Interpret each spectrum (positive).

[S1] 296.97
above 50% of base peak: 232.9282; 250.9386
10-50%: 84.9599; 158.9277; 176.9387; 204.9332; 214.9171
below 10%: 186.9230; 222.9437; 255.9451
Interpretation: Likely inorganic or metal-containing ion. Confidence 0.80. tR 7.5 min.

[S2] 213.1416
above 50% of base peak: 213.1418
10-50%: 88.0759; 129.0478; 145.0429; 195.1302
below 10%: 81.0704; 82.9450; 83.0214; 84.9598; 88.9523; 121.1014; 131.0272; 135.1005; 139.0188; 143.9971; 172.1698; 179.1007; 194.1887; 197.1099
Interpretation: No confident formula. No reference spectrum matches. tR 9.1 min.

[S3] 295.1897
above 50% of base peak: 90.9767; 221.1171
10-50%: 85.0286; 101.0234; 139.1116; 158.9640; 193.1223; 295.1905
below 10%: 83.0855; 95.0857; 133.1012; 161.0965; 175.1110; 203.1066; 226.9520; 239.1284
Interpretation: No confident formula. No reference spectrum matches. tR 9.6 min.

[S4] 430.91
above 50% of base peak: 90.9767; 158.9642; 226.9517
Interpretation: Likely inorganic or metal-containing ion. Confidence 0.80. tR 9.7 min.

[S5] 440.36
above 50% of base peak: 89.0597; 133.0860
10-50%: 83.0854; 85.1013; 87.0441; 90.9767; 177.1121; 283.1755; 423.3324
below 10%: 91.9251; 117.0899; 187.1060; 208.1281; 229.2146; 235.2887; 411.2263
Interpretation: No confident formula. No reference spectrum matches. tR 10.2 min.

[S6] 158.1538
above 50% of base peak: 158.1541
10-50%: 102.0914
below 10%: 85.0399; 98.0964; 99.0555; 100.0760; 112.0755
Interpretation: No confident formula. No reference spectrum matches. tR 10.2 min.

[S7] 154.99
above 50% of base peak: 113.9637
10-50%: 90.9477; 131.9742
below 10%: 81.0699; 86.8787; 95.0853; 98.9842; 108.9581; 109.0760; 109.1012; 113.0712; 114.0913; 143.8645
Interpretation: Likely inorganic or metal-containing ion. Confidence 0.80. tR 10.3 min.

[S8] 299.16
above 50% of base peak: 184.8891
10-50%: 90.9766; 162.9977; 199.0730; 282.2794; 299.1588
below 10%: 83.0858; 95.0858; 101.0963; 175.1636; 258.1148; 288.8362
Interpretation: No confident formula. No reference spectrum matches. tR 10.4 min.

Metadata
Mass spectrometer: Q Exactive
Sample metadata: run type: blank
Title: Coral Reef DOM - HRAMP
Keywords: Coral reef, DOM, Dissolved Organic Matter, Environmental Metabolomics
